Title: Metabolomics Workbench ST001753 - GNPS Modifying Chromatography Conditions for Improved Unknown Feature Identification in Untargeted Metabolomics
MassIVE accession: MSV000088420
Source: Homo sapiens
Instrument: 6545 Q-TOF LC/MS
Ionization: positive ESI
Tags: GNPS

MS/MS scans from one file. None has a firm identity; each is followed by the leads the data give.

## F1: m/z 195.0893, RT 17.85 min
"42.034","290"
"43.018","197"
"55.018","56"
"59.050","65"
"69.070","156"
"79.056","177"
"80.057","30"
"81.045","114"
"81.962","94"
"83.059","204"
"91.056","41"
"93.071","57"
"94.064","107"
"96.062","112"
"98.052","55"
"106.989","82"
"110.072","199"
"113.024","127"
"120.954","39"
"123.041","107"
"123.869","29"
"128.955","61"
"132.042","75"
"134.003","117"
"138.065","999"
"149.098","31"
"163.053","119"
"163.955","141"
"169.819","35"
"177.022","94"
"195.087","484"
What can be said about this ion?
Fragments with one fitting formula: 93.071 C7H9+, 81.045 C4H5N2+, 69.070 C5H9+, 59.050 C3H7O+, 43.018 C2H3O+, 42.034 C2H4N+.

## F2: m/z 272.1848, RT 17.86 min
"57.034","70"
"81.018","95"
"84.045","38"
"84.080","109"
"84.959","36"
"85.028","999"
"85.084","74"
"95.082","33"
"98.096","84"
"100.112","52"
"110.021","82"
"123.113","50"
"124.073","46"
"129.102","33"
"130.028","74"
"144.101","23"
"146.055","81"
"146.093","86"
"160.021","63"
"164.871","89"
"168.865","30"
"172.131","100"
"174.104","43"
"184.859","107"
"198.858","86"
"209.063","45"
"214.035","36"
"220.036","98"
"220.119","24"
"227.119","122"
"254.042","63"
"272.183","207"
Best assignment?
C14H26NO4+; most likely C14H25NO4 as [M+H]+. No structure assigned. (p = 0.73).
Peak assignments: 57.034 C3H5O+; 81.018 CH5O4+; 84.080 C5H10N+; 85.028 C4H5O2+; 98.096 C6H12N+; 100.112 C6H14N+; 272.183 C14H26NO4+ precursor

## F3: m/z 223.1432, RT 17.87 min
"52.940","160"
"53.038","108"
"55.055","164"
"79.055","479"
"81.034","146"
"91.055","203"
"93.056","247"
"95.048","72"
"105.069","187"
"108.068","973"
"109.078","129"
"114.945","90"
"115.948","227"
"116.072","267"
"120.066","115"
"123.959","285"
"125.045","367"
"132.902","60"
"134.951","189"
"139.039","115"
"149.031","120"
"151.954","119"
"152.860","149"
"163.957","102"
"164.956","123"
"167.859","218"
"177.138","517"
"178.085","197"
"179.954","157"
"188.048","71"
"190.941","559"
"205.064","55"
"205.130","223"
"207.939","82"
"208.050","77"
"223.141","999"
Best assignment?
Losses from the precursor: C2H7N to 178.085, CH2O2 to 177.138. Fragments with one fitting formula: 91.055 C7H7+, 81.034 C5H5O+, 79.055 C6H7+, 55.055 C4H7+. Commonly read as 91.055 (benzyl or tropylium), though other structures fit.

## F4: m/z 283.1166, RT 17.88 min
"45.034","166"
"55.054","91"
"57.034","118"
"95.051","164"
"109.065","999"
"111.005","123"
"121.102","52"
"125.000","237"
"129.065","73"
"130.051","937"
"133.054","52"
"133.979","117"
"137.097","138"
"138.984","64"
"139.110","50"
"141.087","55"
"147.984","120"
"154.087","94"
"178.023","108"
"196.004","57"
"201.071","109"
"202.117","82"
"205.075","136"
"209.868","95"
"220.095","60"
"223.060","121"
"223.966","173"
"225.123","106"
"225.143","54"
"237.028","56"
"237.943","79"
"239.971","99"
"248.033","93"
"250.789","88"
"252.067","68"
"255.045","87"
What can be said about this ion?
Fragments with one fitting formula: 154.087 C8H12NO2+, 137.097 C9H13O+, 121.102 C9H13+, 109.065 C7H9O+, 57.034 C3H5O+, 55.054 C4H7+, 45.034 C2H5O+.

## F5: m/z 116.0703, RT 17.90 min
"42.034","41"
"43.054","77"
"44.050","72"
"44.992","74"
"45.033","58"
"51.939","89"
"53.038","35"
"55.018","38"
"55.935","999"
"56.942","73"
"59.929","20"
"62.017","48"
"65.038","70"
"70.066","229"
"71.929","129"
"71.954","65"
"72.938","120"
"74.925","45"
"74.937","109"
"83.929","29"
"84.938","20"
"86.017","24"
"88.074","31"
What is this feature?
Ion formula C5H10NO2+; adduct and structure open. Some main peaks are unassigned, so the spectrum may be mixed.

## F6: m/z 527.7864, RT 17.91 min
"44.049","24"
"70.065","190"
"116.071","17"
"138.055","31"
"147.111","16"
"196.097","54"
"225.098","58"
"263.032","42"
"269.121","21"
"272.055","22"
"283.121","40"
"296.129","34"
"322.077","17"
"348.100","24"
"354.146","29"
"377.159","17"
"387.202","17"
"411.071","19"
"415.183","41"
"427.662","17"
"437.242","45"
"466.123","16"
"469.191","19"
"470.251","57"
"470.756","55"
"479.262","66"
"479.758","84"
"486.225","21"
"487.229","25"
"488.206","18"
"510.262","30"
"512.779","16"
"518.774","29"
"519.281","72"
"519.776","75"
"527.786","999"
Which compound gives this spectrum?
Fragments with one fitting formula: 116.071 C5H10NO2+, 70.065 C4H8N+, 44.049 C2H6N+. Commonly read as 70.065 (proline immonium), though other structures fit.

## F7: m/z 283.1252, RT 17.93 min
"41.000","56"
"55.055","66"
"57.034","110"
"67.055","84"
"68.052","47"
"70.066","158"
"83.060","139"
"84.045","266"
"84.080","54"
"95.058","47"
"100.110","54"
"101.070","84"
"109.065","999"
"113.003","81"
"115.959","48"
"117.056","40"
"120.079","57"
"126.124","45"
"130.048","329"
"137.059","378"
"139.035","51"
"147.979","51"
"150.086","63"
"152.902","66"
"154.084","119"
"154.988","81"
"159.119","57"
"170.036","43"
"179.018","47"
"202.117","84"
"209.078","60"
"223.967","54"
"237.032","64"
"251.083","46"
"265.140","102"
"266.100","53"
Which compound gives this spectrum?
Losses from the precursor: C5H7NO3 to 154.084. Fragments with one fitting formula: 101.070 C4H9N2O+, 84.080 C5H10N+, 84.045 C4H6NO+, 83.060 C4H7N2+, 70.066 C4H8N+, 67.055 C5H7+, 57.034 C3H5O+, 55.055 C4H7+. Commonly read as 84.045 (glutamate or glutamine fragment), 70.066 (proline immonium), though other structures fit.

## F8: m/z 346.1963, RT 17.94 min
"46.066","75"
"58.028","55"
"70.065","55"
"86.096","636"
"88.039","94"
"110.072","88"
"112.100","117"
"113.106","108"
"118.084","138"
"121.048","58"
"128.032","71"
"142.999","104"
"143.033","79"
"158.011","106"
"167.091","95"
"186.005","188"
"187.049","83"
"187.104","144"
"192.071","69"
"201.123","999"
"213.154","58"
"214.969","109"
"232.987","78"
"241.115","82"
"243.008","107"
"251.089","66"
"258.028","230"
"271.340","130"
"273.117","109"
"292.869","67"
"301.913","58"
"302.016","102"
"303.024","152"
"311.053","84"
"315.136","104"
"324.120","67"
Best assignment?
Ion formula probably C15H28N3O6+. (p = 0.65).
Peak assignments: 58.028 C2H4NO+; 70.065 C4H8N+; 86.096 C5H12N+; 88.039 C3H6NO2+; 110.072 C5H8N3+; 113.106 C6H13N2+; 143.033 C6H7O4+; 167.091 C6H15O5+; 187.049 C10H7N2O2+; 201.123 C9H17N2O3+
Structure candidates for C15H27N3O6 [M+H]+, most likely first: Leu-Asp-Val, CC(C)CC(N)C(=O)NC(CC(=O)O)C(=O)NC(C(=O)O)C(C)C, p=20%; Asp-Leu-Val, CC(C)CC(NC(=O)C(N)CC(=O)O)C(=O)NC(C(=O)O)C(C)C, p=8%; Asp-Ile-Val, CCC(C)C(NC(=O)C(N)CC(=O)O)C(=O)NC(C(=O)O)C(C)C, p=7%; Ile-Asp-Val, CCC(C)C(N)C(=O)NC(CC(=O)O)C(=O)NC(C(=O)O)C(C)C, p=6%; Val-Leu-Asp, CC(C)CC(NC(=O)C(N)C(C)C)C(=O)NC(CC(=O)O)C(=O)O, p=3%; not listed, p=56%

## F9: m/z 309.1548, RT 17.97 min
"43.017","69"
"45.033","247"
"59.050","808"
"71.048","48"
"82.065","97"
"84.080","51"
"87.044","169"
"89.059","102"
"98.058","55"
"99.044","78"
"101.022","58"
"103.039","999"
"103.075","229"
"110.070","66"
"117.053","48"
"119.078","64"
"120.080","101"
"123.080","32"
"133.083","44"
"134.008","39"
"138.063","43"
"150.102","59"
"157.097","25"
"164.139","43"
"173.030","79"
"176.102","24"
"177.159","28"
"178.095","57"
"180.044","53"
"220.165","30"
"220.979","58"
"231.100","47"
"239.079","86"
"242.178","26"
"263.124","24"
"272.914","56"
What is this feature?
Ranked ion formulas (unconfirmed): C14H21N4O4+, score 0.25. Fragments with one fitting formula: 120.080 C8H10N+, 103.039 C4H7O3+, 89.059 C4H9O2+, 87.044 C4H7O2+, 84.080 C5H10N+, 82.065 C5H8N+, 59.050 C3H7O+, 45.033 C2H5O+, 43.017 C2H3O+.

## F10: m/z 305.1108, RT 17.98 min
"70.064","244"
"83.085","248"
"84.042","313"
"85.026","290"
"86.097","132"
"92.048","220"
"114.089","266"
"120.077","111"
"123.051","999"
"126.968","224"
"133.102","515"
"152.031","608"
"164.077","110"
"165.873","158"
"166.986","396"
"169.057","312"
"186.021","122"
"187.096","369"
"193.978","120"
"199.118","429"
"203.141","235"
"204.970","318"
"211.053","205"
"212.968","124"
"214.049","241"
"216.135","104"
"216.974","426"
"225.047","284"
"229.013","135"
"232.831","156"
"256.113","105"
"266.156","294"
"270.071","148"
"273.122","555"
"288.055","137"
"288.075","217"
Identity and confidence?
Losses from the precursor: C3H9NO2 to 214.049. Fragments with one fitting formula: 86.097 C5H12N+, 83.085 C6H11+, 70.064 C4H8N+. Commonly read as 70.064 (proline immonium), though other structures fit.

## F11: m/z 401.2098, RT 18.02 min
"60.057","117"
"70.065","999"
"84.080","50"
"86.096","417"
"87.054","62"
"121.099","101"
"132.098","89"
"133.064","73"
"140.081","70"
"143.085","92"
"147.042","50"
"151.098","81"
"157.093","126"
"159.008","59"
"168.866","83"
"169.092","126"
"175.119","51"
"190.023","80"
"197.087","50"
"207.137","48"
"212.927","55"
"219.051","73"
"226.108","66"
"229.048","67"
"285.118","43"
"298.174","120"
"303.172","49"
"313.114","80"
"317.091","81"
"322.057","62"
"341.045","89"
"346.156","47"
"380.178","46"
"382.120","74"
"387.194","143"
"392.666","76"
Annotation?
Fragments with one fitting formula: 143.085 C11H11+, 87.054 C3H7N2O+, 86.096 C5H12N+, 84.080 C5H10N+, 70.065 C4H8N+. Commonly read as 86.096 (leucine or isoleucine immonium), 70.065 (proline immonium), though other structures fit.

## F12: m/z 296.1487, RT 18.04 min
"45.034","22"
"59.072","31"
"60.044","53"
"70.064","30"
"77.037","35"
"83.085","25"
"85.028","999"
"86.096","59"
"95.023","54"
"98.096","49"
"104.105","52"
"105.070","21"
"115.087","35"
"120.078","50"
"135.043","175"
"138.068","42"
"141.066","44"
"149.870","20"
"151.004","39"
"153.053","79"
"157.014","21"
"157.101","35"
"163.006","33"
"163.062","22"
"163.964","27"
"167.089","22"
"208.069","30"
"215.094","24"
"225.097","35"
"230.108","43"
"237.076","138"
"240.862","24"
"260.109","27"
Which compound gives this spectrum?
Ion formula probably C15H22NO5+. (p = 0.81).
Peak assignments: 60.044 C2H6NO+; 85.028 C4H5O2+; 86.096 C5H12N+; 98.096 C6H12N+; 135.043 C8H7O2+; 237.076 C12H13O5+

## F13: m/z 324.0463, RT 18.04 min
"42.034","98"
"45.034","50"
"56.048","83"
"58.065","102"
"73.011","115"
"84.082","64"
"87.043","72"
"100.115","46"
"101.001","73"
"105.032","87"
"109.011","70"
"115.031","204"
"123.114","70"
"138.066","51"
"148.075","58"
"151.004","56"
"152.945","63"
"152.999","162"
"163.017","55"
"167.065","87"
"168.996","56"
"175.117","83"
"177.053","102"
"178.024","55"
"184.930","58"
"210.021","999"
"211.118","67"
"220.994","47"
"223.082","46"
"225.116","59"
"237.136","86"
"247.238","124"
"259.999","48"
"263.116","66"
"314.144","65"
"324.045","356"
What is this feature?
Ranked ion formulas (unconfirmed): C13H14N3O3S2+, score 0.42. Fragments with one fitting formula: 87.043 C4H7O2+, 58.065 C3H8N+, 56.048 C3H6N+, 45.034 C2H5O+, 42.034 C2H4N+.

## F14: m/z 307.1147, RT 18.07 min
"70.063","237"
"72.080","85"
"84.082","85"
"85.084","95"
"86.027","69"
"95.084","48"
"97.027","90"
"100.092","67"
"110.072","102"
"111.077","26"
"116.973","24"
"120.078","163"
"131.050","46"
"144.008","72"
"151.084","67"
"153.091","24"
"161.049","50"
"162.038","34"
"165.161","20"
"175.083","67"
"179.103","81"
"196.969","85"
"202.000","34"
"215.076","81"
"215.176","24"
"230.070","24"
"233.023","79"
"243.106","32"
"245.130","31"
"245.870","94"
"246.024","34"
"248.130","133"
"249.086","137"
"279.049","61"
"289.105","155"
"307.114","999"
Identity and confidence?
Losses from the precursor: H2O to 289.105. Fragments with one fitting formula: 72.080 C4H10N+.

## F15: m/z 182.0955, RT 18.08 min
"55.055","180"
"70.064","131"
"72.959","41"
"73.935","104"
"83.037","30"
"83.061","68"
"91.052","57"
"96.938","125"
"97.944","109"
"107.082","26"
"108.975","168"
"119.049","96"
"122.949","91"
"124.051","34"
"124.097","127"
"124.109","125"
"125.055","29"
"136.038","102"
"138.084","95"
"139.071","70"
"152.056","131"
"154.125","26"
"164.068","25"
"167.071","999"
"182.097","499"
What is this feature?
Fragments with one fitting formula: 55.055 C4H7+.

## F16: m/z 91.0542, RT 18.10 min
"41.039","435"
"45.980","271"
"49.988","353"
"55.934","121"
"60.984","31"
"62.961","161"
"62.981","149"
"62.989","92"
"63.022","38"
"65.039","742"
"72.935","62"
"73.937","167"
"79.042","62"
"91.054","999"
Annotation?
Ion formula probably C7H7+. The call may need more than this one scan.
